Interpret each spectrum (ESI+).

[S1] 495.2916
Strong, >40% at m/z 495.2910 [C25H44NaO8+ precursor].
Medium, 10-40% at m/z 375.2510; 435.2716; 493.3076.
Weak, <10% at m/z 140.1110; 157.0909; 166.0961; 315.2290 [C19H32NaO2+]; 376.2535; 377.2601 [C21H38NaO4+].
Result: Best ion formula, uncertain: C25H44NaO8+. A better scan would help confirm this. Observed at 6.7 min.

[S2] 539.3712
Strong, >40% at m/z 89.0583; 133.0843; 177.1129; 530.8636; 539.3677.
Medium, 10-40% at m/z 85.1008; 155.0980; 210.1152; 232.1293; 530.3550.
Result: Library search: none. No confident formula. Fragments with one fitting formula: 89.0583 C4H9O2+, 85.1008 C6H13+. Observed at 6.8 min.

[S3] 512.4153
Strong, >40% at m/z 495.3890 [C26H55O8+ loss of NH3]; 512.4154 [C26H58NO8+ precursor].
Medium, 10-40% at m/z 89.0592 [C4H9O2+]; 133.0847 [C6H13O3+]; 177.1102; 257.2463 [C16H33O2+]; 327.2021 [C14H31O8+]; 496.3934.
Weak, <10% at m/z 85.0994 [C6H13+]; 301.2723.
Result: [M+NH4]+ of C26H54O8; a weak lead is Dodecylheptaglycol, CCCCCCCCCCCCOCCOCCOCCOCCOCCOCCOCCO or something close to it. Class: Organooxygen compounds. Observed at 6.6 min.
Ranked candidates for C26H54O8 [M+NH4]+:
- Dodecylheptaglycol, CCCCCCCCCCCCOCCOCCOCCOCCOCCOCCOCCO: 69%
- something else: 31%

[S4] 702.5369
Strong, >40% at m/z 702.5358 [C35H76NO12+ precursor].
Medium, 10-40% at m/z 89.0585 [C4H9O2+]; 133.0843 [C6H13O3+]; 685.5090 [C35H73O12+ loss of NH3].
Weak, <10% at m/z 85.1005 [C6H13+]; 87.0418 [C4H7O2+]; 177.1111; 221.1384 [C10H21O5+]; 503.3073 [C22H47O12+]; 686.5090.
Result: [M+NH4]+ of C35H72O12; a weak lead is CCCCCCCCCCCCCOCCOCCOCCOCCOCCOCCOCCOCCOCCOCCOCCO or something close to it. Observed at 6.9 min.
Ranked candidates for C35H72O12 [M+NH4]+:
- CCCCCCCCCCCCCOCCOCCOCCOCCOCCOCCOCCOCCOCCOCCOCCO: 41%
- CC(C)CCCCCCCCCCOCCOCCOCCOCCOCCOCCOCCOCCOCCOCCOCCO: 7%
- something else: 52%

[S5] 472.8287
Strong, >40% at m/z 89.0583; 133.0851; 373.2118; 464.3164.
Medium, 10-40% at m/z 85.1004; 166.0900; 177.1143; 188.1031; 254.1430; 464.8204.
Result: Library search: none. No confident formula. Fragments with one fitting formula: 89.0583 C4H9O2+, 85.1004 C6H13+. Observed at 6.8 min.

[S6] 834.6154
Strong, >40% at m/z 834.6171 [C41H88NO15+ precursor].
Medium, 10-40% at m/z 89.0577 [C4H9O2+]; 133.0842 [C6H13O3+].
Weak, <10% at m/z 85.1007 [C6H13+]; 99.1153 [C7H15+]; 177.1103; 221.1365 [C10H21O5+]; 271.2570; 817.5879 [C41H85O15+ loss of NH3]; 818.5984.
Result: Best ion formula, uncertain: C41H88NO15+. Observed at 6.8 min.
Ranked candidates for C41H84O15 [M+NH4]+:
- CCCCCCCCCCCCCOCCOCCOCCOCCOCCOCCOCCOCCOCCOCCOCCOCCOCCOCCO: 32%
- CC(C)CCCCCCCCCCOCCOCCOCCOCCOCCOCCOCCOCCOCCOCCOCCOCCOCCOCCO: 5%
- something else: 63%

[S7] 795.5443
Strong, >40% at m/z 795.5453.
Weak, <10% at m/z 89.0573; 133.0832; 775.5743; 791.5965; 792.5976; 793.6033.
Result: Best ion formula, uncertain: C39H80NaO14+. Another ion of the same compound would help confirm this. Observed at 6.8 min.

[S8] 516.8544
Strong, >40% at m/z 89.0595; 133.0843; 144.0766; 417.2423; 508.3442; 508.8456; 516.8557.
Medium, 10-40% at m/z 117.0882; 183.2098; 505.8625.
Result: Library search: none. No confident formula. Fragments with one fitting formula: 89.0595 C4H9O2+. Observed at 6.8 min.

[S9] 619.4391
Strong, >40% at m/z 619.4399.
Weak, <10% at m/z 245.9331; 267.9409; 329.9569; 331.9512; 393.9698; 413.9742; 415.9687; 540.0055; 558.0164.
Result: Composition C31H64NaO10+; not identified further. Another ion of the same compound would help confirm this. Observed at 6.9 min.

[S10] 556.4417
Strong, >40% at m/z 539.4154 [C28H59O9+ loss of NH3]; 556.4407 [C28H62NO9+ precursor].
Medium, 10-40% at m/z 89.0581 [C4H9O2+]; 133.0851 [C6H13O3+]; 177.1102; 540.4193.
Weak, <10% at m/z 221.1352 [C10H21O5+]; 257.2490; 371.2246 [C16H35O9+]; 541.4235.
Result: [M+NH4]+ of C28H58O9; a weak lead is Octaethylene glycol monododecyl ether, CCCCCCCCCCCCOCCOCCOCCOCCOCCOCCOCCOCCO or something close to it. Observed at 6.6 min.
Ranked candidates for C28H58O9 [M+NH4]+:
- Octaethylene glycol monododecyl ether, CCCCCCCCCCCCOCCOCCOCCOCCOCCOCCOCCOCCO: 63%
- something else: 37%

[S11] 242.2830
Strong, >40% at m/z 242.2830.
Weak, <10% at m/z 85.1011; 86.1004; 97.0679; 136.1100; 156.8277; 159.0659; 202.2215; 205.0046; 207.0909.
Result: Composition C16H36N+; not identified further. Observed at 7.0 min.

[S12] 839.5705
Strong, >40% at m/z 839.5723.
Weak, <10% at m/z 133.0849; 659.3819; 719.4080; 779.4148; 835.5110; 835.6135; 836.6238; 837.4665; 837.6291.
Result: Best ion formula, uncertain: C41H84NaO15+. Another ion of the same compound would help confirm this. Observed at 6.8 min.

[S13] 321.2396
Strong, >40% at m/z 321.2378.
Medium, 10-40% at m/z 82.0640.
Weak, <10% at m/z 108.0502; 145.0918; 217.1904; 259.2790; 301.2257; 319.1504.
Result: Best ion formula, uncertain: C20H33O3+. A better scan would help confirm this. Observed at 6.7 min.

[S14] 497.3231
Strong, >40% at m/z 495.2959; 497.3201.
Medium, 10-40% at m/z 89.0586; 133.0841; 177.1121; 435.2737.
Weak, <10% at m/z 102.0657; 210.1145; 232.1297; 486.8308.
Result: Best ion formula, uncertain: C29H46NaO5+. Another ion of the same compound would help confirm this. Observed at 6.8 min.

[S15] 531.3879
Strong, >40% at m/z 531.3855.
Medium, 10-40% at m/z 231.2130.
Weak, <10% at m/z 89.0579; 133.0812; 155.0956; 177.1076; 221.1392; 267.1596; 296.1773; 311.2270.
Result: Best ion formula, uncertain: C27H56NaO8+. Another ion of the same compound would help confirm this. Observed at 6.7 min.

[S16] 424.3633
Strong, >40% at m/z 239.1485 [C10H23O6+]; 407.3349 [C22H47O6+ loss of NH3].
Medium, 10-40% at m/z 85.0995 [C6H13+]; 89.0586; 133.0828; 177.1147; 408.3391; 424.3593 [C22H50NO6+ precursor].
Weak, <10% at m/z 113.1292; 241.1608.
Result: [M+NH4]+ of C22H46O6; probably Laureth-5, CCCCCCCCCCCCOCCOCCOCCOCCOCCO or a near isomer. Observed at 6.7 min.
Ranked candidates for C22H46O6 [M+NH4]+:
- Laureth-5, CCCCCCCCCCCCOCCOCCOCCOCCOCCO: 77%
- CCCCCCCCC(C)CCOCCOCCOCCOCCOCCO: 3%
- something else: 20%

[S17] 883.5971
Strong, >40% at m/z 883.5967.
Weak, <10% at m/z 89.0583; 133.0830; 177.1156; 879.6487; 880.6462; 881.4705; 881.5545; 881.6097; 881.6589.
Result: Best ion formula, uncertain: C43H88NaO16+. Another ion of the same compound would help confirm this. Observed at 6.8 min.

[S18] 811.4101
Strong, >40% at m/z 811.4117 [C39H64NaO16+ precursor].
Medium, 10-40% at m/z 751.3836; 809.4197.
Weak, <10% at m/z 309.2591; 511.2974 [C29H44NaO6+]; 631.3495; 632.3506; 691.3713 [C37H55O12+]; 692.3912; 752.3861.
Result: Best ion formula, uncertain: C39H64NaO16+. A better scan would help confirm this. Observed at 6.7 min.

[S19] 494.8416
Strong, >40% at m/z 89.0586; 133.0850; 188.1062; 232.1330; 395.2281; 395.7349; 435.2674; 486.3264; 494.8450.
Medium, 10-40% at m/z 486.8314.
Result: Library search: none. No confident formula. Fragments with one fitting formula: 89.0586 C4H9O2+. Observed at 6.8 min.

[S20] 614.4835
Strong, >40% at m/z 614.4847 [C31H68NO10+ precursor].
Medium, 10-40% at m/z 89.0576 [C4H9O2+]; 133.0850 [C6H13O3+]; 597.4573 [C31H65O10+ loss of NH3]; 598.4631.
Weak, <10% at m/z 85.1028; 177.1098; 221.1357 [C10H21O5+]; 271.2579; 599.4672.
Result: [M+NH4]+ of C31H64O10; a weak lead is CCCCCCCCCCCCCOCCOCCOCCOCCOCCOCCOCCOCCOCCO or something close to it. Observed at 6.9 min.
Ranked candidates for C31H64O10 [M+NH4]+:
- CCCCCCCCCCCCCOCCOCCOCCOCCOCCOCCOCCOCCOCCO: 37%
- CC(C)CCCCCCCCCCOCCOCCOCCOCCOCCOCCOCCOCCOCCO: 6%
- CCCCCCCCCCC(C)COCCOCCOCCOCCOCCOCCOCCOCCOCCO: 4%
- something else: 53%

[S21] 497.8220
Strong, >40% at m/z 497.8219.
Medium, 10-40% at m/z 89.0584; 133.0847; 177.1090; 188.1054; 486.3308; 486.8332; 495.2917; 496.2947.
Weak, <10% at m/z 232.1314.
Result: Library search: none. No confident formula. Fragments with one fitting formula: 89.0584 C4H9O2+. Observed at 6.8 min.

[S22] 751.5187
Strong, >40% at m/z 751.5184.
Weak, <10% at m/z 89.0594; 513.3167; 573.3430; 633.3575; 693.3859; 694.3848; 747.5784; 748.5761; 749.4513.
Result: Best ion formula, uncertain: C37H76NaO13+. Another ion of the same compound would help confirm this. Observed at 6.9 min.

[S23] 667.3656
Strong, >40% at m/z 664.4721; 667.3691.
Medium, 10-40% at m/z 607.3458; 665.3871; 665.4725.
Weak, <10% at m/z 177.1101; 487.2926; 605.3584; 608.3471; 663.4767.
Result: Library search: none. No confident formula. Mass differences fit C2H4O2 to 607.3458. Observed at 6.7 min.

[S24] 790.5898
Strong, >40% at m/z 790.5880 [C39H84NO14+ precursor].
Medium, 10-40% at m/z 89.0585 [C4H9O2+]; 133.0850 [C6H13O3+].
Weak, <10% at m/z 85.1005 [C6H13+]; 87.0453; 117.0912 [C6H13O2+]; 177.1092; 773.5648 [C39H81O14+ loss of NH3]; 774.5618; 788.4852.
Result: C39H84NO14+; most likely C39H80O14 as [M+NH4]+. No structure assigned. Observed at 6.9 min.
Ranked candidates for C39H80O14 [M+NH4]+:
- CCCCCCCCCCCCCOCCOCCOCCOCCOCCOCCOCCOCCOCCOCCOCCOCCOCCO: 45%
- CC(C)CCCCCCCCCCOCCOCCOCCOCCOCCOCCOCCOCCOCCOCCOCCOCCOCCO: 5%
- something else: 50%

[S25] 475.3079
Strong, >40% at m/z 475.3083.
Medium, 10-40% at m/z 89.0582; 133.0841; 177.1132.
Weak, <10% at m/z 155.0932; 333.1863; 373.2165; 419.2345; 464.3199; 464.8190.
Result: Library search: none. No confident formula. Fragments with one fitting formula: 89.0582 C4H9O2+. Observed at 6.8 min.

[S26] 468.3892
Strong, >40% at m/z 451.3609 [C24H51O7+ loss of NH3].
Medium, 10-40% at m/z 89.0584; 133.0854; 177.1102; 257.2404; 283.1733 [C12H27O7+]; 452.3632; 468.3931.
Weak, <10% at m/z 117.0876; 205.1912.
Result: [M+NH4]+ of C24H50O7; a weak lead is Hexaethylene glycol monododecyl ether, CCCCCCCCCCCCOCCOCCOCCOCCOCCOCCO or something close to it. Observed at 6.7 min.
Ranked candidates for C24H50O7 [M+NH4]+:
- Hexaethylene glycol monododecyl ether, CCCCCCCCCCCCOCCOCCOCCOCCOCCOCCO: 68%
- something else: 32%

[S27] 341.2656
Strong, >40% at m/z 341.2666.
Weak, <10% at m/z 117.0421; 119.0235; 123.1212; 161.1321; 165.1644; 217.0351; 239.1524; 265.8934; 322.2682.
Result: Best ion formula, uncertain: C20H37O4+. A better scan would help confirm this. Observed at 6.7 min.

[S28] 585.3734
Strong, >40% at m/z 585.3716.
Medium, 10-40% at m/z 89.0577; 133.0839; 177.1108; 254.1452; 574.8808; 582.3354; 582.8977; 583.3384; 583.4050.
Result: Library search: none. No confident formula. Fragments with one fitting formula: 89.0577 C4H9O2+. Observed at 6.7 min.

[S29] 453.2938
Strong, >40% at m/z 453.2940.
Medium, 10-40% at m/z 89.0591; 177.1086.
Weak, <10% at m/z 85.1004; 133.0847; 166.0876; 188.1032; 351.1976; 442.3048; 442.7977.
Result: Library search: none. No confident formula. Fragments with one fitting formula: 89.0591 C4H9O2+, 85.1004 C6H13+. Observed at 6.8 min.

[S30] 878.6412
Strong, >40% at m/z 878.6428 [C43H92NO16+ precursor].
Medium, 10-40% at m/z 89.0582 [C4H9O2+]; 133.0843 [C6H13O3+]; 177.1110.
Weak, <10% at m/z 85.1011 [C6H13+]; 117.0908 [C6H13O2+]; 131.0686 [C6H11O3+]; 221.1348 [C10H21O5+]; 271.2624 [C17H35O2+]; 861.6192.
Result: Best ion formula, uncertain: C43H92NO16+. Observed at 6.8 min.
Ranked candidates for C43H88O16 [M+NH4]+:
- CCCCCCCCCCCCCOCCOCCOCCOCCOCCOCCOCCOCCOCCOCCOCCOCCOCCOCCOCCO: 36%
- CC(C)CCCCCCCCCCOCCOCCOCCOCCOCCOCCOCCOCCOCCOCCOCCOCCOCCOCCOCCO: 7%
- something else: 57%

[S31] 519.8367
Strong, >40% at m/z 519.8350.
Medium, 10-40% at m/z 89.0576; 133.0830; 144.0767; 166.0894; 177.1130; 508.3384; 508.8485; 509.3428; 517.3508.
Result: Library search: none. No confident formula. Fragments with one fitting formula: 89.0576 C4H9O2+. Observed at 6.8 min.

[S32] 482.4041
Strong, >40% at m/z 465.3788 [C25H53O7+ loss of NH3].
Medium, 10-40% at m/z 89.0588; 133.0840; 283.1755 [C12H27O7+]; 466.3831; 482.4048 [C25H56NO7+ precursor].
Weak, <10% at m/z 85.0992 [C6H13+]; 134.0890; 177.1109; 221.1378.
Result: C25H56NO7+; most likely C25H52O7 as [M+NH4]+. No structure assigned. Observed at 7.0 min.
Ranked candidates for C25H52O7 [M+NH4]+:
- CCCCCCCCCCCCCOCCOCCOCCOCCOCCOCCO: 33%
- CC(C)CCCCCCCCCCOCCOCCOCCOCCOCCOCCO: 15%
- something else: 52%

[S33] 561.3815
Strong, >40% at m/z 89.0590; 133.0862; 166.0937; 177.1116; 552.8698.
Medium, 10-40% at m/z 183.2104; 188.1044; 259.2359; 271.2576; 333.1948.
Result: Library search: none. No confident formula. Fragments with one fitting formula: 89.0590 C4H9O2+. Observed at 6.7 min.

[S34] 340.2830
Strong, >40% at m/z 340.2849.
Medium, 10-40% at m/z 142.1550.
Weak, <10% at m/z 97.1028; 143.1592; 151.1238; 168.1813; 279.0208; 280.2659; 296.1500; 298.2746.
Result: Best ion formula, uncertain: C20H38NO3+. A better scan would help confirm this. Observed at 6.7 min.

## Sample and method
Species: Homo sapiens
MS platform: maXis
Study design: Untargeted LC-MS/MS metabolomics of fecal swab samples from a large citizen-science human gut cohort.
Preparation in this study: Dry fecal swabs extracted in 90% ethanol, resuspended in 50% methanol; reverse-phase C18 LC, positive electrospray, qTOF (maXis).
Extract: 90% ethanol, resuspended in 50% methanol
Clinical group: unhealthy (not otherwise specified)
Material: feces
Study: AmericanGut3K dataset
Keywords: Fecal
Repository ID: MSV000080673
